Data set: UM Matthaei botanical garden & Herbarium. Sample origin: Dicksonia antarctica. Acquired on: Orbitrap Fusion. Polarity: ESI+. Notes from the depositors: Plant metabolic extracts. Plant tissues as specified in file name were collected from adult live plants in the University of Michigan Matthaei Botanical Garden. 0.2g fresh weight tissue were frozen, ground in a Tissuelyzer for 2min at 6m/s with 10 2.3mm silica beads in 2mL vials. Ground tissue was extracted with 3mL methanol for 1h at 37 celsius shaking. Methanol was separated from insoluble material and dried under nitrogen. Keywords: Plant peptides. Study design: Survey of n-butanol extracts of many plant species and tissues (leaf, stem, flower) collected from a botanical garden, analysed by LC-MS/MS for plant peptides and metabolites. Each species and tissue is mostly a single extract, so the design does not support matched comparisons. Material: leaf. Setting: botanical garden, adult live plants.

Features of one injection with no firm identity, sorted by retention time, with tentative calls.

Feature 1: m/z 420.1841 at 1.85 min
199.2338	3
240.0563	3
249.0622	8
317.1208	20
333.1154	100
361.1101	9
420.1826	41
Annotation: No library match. Tentative formulas, best first: C22H30NO5S+, score 0.65. The first would be C22H29NO5S as [M+H]+. Under C22H30NO5S+: assigned ions: 361.1101 C19H21O5S+, 333.1154 C18H21O4S+, 317.1208 C18H21O3S+.

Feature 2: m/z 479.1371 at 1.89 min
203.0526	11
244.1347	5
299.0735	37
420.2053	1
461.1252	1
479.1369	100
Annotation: Fragments: 299.0735 C11H16NaO8+, 203.0526 C6H12NaO6+. Best ion formula, uncertain: C17H28NaO14+. Estimated probability 0.63.

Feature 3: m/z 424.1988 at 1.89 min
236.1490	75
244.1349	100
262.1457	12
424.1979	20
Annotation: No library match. Tentative formulas, best first: C20H31N3O5P+, score 0.14. Neutral losses: C6H10O5 to 262.1457, C6H12O6 to 244.1349.

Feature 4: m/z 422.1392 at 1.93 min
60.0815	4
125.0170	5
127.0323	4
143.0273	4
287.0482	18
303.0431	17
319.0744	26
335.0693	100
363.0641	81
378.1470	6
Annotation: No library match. Tentative formulas, best first: C19H24N3O6S+, score 0.25.

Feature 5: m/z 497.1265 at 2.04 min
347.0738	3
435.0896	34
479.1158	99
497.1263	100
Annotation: Best ion formula, uncertain: C20H26NaO13+. This ion alone may not settle the call. Estimated probability 0.81.

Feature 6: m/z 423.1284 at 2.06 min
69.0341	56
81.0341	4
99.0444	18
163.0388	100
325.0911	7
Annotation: [M+H-H2O]+ of C20H24O11; a weak lead is C=C(CCO)C(=O)OCC1OC(OC(=O)C=Cc2ccc(O)c(O)c2)C(O)C(O)C1O or something close to it. Estimated probability 0.51.
Possible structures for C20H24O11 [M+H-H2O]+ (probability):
- C=C(CCO)C(=O)OCC1OC(OC(=O)C=Cc2ccc(O)c(O)c2)C(O)C(O)C1O: 41%
- other: 59%

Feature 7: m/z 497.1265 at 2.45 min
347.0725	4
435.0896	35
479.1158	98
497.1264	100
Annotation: Ion C20H26NaO13+, likely [M+Na]+ of C20H26O13; structure open. This ion alone may not settle the call. Estimated probability 0.77.

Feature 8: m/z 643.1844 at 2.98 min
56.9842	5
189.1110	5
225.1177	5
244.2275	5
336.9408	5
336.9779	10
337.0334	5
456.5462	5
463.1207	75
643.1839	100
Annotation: Best ion formula, uncertain: C26H36NaO17+. A better scan would help confirm this. Estimated probability 0.82.

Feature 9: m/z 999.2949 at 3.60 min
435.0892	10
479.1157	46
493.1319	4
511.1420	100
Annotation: Best ion formula, uncertain: C42H56NaO26+. This ion alone may not settle the call. Estimated probability 0.68.

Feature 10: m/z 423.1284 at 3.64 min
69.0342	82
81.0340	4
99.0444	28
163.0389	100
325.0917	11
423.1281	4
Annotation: Main product ions: 99.0444 C5H7O2+, 69.0342 C4H5O+. [M+H-H2O]+ of C20H24O11; a weak lead is C=C(CCO)C(=O)OCC1OC(OC(=O)C=Cc2ccc(O)c(O)c2)C(O)C(O)C1O or something close to it. Estimated probability 0.51.
Possible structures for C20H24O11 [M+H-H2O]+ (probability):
- C=C(CCO)C(=O)OCC1OC(OC(=O)C=Cc2ccc(O)c(O)c2)C(O)C(O)C1O: 41%
- other: 59%

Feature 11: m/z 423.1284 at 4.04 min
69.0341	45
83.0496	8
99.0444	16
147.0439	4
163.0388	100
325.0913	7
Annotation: Main product ions: 99.0444 C5H7O2+, 83.0496 C5H7O+, 69.0341 C4H5O+. [M+H-H2O]+ of C20H24O11; a weak lead is C=C(CCO)C(=O)OCC1OC(OC(=O)C=Cc2ccc(O)c(O)c2)C(O)C(O)C1O or something close to it. Estimated probability 0.51.
Possible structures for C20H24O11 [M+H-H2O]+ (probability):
- C=C(CCO)C(=O)OCC1OC(OC(=O)C=Cc2ccc(O)c(O)c2)C(O)C(O)C1O: 41%
- other: 59%

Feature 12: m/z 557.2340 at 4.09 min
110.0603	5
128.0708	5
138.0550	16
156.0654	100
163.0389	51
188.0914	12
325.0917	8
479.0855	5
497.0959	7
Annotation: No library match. Tentative formulas, best first: C25H37N2O12+, score 0.25. Small ions: 128.0708 C6H10NO2+.

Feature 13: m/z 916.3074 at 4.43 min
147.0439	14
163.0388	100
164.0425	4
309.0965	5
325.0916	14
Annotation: Fragment formulas: 325.0916 C15H17O8+, 309.0965 C15H17O7+, 147.0439 C9H7O2+. Ion C40H54NO23+, likely [M+NH4]+ of C40H50O23; structure open. Estimated probability 0.77.

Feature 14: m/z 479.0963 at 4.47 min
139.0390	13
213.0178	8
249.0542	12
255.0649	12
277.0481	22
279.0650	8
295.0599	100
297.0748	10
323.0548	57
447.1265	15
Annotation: Assigned ions: 323.0548 C18H11O6+, 295.0599 C17H11O5+, 255.0649 C15H11O4+, 139.0390 C7H7O3+. Best ion formula, uncertain: C25H19O10+. Estimated probability 0.89.

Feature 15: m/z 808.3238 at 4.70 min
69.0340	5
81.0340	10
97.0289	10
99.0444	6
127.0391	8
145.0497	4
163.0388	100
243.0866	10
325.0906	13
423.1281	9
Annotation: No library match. No formula scored well. Small ions: 127.0391 C6H7O3+, 99.0444 C5H7O2+, 97.0289 C5H5O2+, 81.0340 C5H5O+, 69.0340 C4H5O+.

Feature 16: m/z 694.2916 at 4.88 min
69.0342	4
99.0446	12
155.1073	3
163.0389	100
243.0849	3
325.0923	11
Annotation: Best ion formula, uncertain: C30H48NO17+. Estimated probability 0.68.

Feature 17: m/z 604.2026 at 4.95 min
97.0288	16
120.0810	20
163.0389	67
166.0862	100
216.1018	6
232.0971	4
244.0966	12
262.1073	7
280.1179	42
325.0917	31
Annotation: Fragments: 280.1179 C14H18NO5+, 166.0862 C9H12NO2+. Best ion formula, uncertain: C29H34NO13+. Estimated probability 0.71.

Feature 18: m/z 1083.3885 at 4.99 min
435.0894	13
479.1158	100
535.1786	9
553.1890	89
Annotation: Ion C48H68NaO26+, likely [2M+Na]+ of C24H34O13; structure open. This ion alone may not settle the call. Estimated probability 0.72.

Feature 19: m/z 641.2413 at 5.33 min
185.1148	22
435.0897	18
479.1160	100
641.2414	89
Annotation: Best ion formula, uncertain: C28H42NaO15+. This ion alone may not settle the call. Estimated probability 0.90.

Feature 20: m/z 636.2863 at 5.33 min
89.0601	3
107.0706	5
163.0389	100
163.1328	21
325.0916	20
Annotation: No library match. Tentative formulas, best first: C28H46NO15+, score 0.85. The first would be C28H42O15 as [M+NH4]+. Under C28H46NO15+: assigned ions: 325.0916 C15H17O8+, 163.1328 C8H19O3+, 107.0706 C4H11O3+.

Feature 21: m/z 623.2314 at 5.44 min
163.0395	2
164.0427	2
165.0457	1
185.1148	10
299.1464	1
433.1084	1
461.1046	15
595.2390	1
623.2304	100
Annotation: Main product ions: 595.2390 C27H40NaO13+, 461.1046 C20H22NaO11+, 299.1464 C13H24NaO6+, 185.1148 C8H18NaO3+. Best ion formula, uncertain: C28H40NaO14+. Estimated probability 0.57.

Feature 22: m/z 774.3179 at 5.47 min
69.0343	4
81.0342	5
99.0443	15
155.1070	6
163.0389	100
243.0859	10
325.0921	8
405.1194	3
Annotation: Best ion formula, uncertain: C35H52NO18+. This ion alone may not settle the call. Estimated probability 0.54.

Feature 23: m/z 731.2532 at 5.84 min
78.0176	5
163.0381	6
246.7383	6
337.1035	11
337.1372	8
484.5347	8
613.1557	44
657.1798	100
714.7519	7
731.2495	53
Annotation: Main product ions: 657.1798 C30H34NaO15+, 613.1557 C28H30NaO14+. Best ion formula, uncertain: C34H44NaO16+. Estimated probability 0.62.

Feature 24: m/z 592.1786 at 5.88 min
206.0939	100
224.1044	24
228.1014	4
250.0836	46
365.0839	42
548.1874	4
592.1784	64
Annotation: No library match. Tentative formulas, best first: C29H31NNaO11+, score 0.46.

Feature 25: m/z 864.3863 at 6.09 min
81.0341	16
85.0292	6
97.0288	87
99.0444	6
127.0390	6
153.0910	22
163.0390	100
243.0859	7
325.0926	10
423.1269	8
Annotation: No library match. No formula scored well. Small ions: 99.0444 C5H7O2+, 97.0288 C5H5O2+, 85.0292 C4H5O2+, 81.0341 C5H5O+.

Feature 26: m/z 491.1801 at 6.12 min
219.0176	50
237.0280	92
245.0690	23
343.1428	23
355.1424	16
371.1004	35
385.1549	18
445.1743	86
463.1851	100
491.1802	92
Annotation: Best ion formula, uncertain: C25H28N2NaO7+. This ion alone may not settle the call. Estimated probability 0.55.

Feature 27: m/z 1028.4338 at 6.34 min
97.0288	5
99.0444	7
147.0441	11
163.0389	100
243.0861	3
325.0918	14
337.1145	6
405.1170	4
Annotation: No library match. No formula scored well. Small ions: 99.0444 C5H7O2+, 97.0288 C5H5O2+.

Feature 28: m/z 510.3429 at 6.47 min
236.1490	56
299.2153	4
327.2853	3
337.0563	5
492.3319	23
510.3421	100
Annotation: Fragments: 492.3319 C28H46NO6+, 236.1490 C10H22NO5+. Best ion formula, uncertain: C28H48NO7+. Estimated probability 0.89.

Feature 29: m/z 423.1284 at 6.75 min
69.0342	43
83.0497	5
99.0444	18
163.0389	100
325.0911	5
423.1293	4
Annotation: Peaks explained: 325.0911 C15H17O8+, 99.0444 C5H7O2+, 83.0497 C5H7O+, 69.0342 C4H5O+. [M+H-H2O]+ of C20H24O11; a weak lead is C=C(CCO)C(=O)OCC1OC(OC(=O)C=Cc2ccc(O)c(O)c2)C(O)C(O)C1O or something close to it. Estimated probability 0.51.
Possible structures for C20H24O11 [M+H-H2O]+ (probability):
- C=C(CCO)C(=O)OCC1OC(OC(=O)C=Cc2ccc(O)c(O)c2)C(O)C(O)C1O: 41%
- other: 59%

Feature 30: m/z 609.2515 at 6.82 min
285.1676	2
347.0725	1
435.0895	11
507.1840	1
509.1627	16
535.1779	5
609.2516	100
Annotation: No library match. Tentative formulas, best first: C28H42NaO13+, score 0.60. The first would be C28H42O13 as [M+Na]+. Under C28H42NaO13+: fragments: 535.1779 C24H32NaO12+, 509.1627 C22H30NaO12+, 435.0895 C18H20NaO11+, 285.1676 C13H26NaO5+.
